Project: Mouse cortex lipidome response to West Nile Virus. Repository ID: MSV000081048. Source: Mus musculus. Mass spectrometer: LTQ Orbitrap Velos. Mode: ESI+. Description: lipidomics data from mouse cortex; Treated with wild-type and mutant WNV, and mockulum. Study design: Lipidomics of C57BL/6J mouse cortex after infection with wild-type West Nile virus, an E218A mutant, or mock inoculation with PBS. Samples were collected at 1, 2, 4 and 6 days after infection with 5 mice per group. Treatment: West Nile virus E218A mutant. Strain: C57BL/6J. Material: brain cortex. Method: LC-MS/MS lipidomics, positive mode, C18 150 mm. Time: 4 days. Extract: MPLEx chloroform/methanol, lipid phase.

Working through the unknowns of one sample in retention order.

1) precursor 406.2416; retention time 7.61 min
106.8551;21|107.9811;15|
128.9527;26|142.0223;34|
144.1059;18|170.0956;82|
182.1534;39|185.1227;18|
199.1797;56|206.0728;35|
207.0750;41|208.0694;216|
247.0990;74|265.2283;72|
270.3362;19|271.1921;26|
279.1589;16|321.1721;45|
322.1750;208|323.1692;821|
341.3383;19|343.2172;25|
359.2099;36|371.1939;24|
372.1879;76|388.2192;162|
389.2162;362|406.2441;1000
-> Precursor loses NH3 to 389.2162. Low-mass fragments fit 170.0956 C12H12N+.

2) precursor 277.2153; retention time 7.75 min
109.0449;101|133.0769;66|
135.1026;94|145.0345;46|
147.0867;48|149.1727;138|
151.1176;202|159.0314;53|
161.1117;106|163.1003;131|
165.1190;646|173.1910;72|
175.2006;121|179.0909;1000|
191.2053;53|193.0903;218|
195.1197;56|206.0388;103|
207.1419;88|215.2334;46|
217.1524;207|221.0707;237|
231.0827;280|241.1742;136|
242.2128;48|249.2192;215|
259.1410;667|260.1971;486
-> Best ion formula, uncertain: C18H29O2+. A better scan would help confirm this. Some main peaks are unassigned, so the spectrum may be mixed.

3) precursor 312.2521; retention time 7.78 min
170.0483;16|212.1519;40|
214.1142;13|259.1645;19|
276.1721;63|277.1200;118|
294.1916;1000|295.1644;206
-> Best ion formula, uncertain: C18H34NO3+. This ion alone may not settle the call. Some main peaks are unassigned, so the spectrum may be mixed.

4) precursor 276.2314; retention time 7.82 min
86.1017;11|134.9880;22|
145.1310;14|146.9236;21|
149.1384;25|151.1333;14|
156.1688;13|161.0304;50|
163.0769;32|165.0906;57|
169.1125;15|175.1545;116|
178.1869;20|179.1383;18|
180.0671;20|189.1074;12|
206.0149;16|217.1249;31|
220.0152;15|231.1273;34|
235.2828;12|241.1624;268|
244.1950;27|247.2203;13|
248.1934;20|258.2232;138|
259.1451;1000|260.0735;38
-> The ion is C18H30NO+. A better scan would help confirm this. Some main peaks are unassigned, so the spectrum may be mixed.

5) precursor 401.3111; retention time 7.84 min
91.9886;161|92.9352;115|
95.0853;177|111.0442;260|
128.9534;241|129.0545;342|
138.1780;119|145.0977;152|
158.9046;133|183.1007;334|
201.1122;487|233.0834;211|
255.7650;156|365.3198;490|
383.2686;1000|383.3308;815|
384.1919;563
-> Low-mass fragments fit 129.0545 C6H9O3+, 111.0442 C6H7O2+, 95.0853 C7H11+.

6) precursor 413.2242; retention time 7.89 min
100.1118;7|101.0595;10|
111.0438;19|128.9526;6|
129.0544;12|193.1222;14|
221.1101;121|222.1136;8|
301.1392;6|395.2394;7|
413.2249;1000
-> Low-mass fragments fit 129.0544 C6H9O3+, 111.0438 C6H7O2+, 101.0595 C5H9O2+, 100.1118 C6H14N+.

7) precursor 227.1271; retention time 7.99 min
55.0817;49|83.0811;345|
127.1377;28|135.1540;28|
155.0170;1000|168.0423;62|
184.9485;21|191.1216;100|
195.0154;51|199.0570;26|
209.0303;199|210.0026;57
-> Best ion formula, uncertain: C12H19O4+. A better scan would help confirm this. Some main peaks are unassigned, so the spectrum may be mixed.

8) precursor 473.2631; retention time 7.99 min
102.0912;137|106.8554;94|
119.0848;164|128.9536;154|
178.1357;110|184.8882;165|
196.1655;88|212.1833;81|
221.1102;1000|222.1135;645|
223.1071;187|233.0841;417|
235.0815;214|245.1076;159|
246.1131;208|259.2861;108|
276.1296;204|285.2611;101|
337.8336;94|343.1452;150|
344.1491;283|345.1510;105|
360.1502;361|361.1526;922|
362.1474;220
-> Low-mass fragments fit 119.0848 C9H11+, 102.0912 C5H12NO+.

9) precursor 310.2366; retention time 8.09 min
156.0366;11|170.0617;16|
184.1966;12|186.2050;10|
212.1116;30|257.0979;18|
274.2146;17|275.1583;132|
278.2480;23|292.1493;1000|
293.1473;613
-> The ion is C18H32NO3+. A better scan would help confirm this. Some main peaks are unassigned, so the spectrum may be mixed.

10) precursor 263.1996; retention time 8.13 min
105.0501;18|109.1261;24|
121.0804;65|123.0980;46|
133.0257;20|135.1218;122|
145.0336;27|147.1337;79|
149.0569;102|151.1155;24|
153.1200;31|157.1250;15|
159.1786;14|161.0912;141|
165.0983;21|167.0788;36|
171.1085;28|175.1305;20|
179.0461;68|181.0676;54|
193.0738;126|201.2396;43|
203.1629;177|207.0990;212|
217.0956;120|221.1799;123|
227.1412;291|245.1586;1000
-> The ion is C17H27O2+. A better scan would help confirm this. Some main peaks are unassigned, so the spectrum may be mixed.

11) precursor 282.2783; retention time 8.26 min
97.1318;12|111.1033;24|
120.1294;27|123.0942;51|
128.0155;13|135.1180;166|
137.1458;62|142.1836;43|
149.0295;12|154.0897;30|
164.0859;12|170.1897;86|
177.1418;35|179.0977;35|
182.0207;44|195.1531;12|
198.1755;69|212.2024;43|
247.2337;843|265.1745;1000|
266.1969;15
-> Best ion formula, uncertain: C18H36NO+. Some main peaks are unassigned, so the spectrum may be mixed.

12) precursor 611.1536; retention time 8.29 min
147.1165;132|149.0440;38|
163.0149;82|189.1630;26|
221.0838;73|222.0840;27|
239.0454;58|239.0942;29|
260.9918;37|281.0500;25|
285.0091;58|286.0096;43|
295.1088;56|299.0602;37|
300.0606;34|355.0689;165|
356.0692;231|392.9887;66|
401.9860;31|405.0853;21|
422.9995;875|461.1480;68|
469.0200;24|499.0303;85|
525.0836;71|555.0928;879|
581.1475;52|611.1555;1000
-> Precursor loses C4H8 to 555.0928. Low-mass fragments fit 147.1165 C11H15+.

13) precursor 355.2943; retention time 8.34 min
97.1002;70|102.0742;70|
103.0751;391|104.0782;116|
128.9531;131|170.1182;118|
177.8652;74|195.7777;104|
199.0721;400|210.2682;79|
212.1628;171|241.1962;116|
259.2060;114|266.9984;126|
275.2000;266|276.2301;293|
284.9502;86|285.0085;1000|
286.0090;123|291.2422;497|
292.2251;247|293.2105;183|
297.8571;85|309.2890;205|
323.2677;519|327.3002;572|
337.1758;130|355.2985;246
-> Reads as siloxane background ion. Confidence 0.95.

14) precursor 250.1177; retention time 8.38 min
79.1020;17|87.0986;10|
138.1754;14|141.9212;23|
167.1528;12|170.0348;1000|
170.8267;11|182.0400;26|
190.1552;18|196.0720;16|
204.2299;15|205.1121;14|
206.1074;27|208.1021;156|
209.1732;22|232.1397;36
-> Formula candidates: C12H16N3O3+ (34% of fragment height).

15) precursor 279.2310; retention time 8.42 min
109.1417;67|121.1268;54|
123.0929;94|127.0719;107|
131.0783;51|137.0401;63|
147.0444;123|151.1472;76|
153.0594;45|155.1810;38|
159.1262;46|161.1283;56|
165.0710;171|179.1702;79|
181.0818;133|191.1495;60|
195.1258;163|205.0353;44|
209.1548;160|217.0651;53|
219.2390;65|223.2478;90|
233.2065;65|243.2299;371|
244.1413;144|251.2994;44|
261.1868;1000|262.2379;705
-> The ion is C18H31O2+. A better scan would help confirm this. Some main peaks are unassigned, so the spectrum may be mixed.

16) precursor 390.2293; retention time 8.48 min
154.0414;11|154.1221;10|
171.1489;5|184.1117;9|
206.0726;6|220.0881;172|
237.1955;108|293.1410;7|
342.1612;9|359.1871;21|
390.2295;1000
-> Precursor loses CH5N to 359.1871. Formula candidates: C22H33ClN3O+ (94% of fragment height).

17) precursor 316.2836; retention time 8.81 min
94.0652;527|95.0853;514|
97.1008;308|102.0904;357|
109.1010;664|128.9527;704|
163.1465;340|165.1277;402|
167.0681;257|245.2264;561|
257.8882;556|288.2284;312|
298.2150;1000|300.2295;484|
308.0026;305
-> Best ion formula, uncertain: C18H38NO3+.

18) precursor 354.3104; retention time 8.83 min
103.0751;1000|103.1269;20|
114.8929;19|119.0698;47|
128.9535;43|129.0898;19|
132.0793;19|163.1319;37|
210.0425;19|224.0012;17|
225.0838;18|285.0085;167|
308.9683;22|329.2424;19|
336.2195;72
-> Reads as siloxane background ion. A better scan would help confirm this. Confidence 0.93.

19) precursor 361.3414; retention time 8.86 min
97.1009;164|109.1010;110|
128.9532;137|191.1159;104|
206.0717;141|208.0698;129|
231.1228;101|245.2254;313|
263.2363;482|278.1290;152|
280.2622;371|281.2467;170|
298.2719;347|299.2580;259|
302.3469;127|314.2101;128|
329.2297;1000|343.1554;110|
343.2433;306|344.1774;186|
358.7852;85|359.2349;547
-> Low-mass fragments fit 109.1010 C8H13+, 97.1009 C7H13+.
